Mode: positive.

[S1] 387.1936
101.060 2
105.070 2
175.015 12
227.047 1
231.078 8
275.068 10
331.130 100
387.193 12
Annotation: Neutral losses: C4H8 to 331.130. Ranked ion formulas (unconfirmed): C19H32O6P+, score 0.13. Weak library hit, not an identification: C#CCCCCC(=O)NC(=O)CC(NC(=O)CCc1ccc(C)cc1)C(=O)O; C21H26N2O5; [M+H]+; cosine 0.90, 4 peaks. RT = 11.1 min

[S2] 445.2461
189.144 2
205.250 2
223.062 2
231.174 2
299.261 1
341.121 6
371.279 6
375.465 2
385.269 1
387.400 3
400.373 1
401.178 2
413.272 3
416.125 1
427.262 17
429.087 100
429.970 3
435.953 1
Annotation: Likely siloxane background ion. A better scan would help confirm this. RT = 11.2 min

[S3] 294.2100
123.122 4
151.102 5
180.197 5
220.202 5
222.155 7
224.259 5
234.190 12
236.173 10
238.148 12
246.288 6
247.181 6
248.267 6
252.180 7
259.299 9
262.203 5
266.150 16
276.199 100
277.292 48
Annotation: Neutral losses: H2O to 276.199, C4H8 to 238.148, C2H4O2 to 234.190. No confident formula. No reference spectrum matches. RT = 11.2 min

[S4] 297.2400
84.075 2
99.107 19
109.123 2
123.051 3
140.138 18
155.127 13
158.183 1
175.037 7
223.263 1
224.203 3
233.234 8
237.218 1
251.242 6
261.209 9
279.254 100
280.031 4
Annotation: Composition C18H33O3+; not identified further. A better scan would help confirm this. Some main peaks are unassigned, so the spectrum may be mixed. RT = 11.3 min

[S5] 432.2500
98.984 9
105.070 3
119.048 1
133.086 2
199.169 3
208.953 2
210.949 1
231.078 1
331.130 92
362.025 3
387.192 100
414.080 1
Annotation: Neutral losses: C2H7N to 387.192. Ranked ion formulas (unconfirmed): C21H39NO6P+, score 0.36. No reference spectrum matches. RT = 11.4 min

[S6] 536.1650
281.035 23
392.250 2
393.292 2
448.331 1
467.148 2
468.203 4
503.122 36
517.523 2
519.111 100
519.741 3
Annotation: Likely siloxane background ion. A better scan would help confirm this. RT = 11.5 min

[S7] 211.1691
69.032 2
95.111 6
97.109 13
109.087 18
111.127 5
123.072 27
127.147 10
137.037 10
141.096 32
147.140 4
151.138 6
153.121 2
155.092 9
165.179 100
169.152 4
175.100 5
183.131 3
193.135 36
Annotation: Composition C13H23O2+; not identified further. A better scan would help confirm this. Some main peaks are unassigned, so the spectrum may be mixed. RT = 11.6 min

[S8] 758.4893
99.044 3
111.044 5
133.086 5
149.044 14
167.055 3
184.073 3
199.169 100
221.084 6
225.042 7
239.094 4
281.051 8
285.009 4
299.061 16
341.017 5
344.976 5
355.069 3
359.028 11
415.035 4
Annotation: [M+NH4]+ of C36H68O15; a weak lead is CCCCCCCCCC(=O)OCCOCCOCCOCCOCCOCCOCCOCCOCCOCCOC(=O)CCCCC(=O)O or something close to it. RT = 11.6 min.
Fragment ions: 299.061: C9H15O11+; 281.051: C9H13O10+; 199.169: C12H23O2+; 149.044: C5H9O5+; 133.086: C6H13O3+; 111.044: C6H7O2+
Structure candidates for C36H68O15 [M+NH4]+, most likely first: CCCCCCCCCC(=O)OCCOCCOCCOCCOCCOCCOCCOCCOCCOCCOC(=O)CCCCC(=O)O: 0.36; none of these: 0.64

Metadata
Species: Homo sapiens
Instrument: LTQ Orbitrap Velos
Study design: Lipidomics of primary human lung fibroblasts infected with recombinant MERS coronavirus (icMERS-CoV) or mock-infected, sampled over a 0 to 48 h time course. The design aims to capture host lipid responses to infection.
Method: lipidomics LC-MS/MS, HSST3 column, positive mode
Treatment: icMERS-CoV infection
Material: primary lung fibroblasts
Time: 36 h
Dataset: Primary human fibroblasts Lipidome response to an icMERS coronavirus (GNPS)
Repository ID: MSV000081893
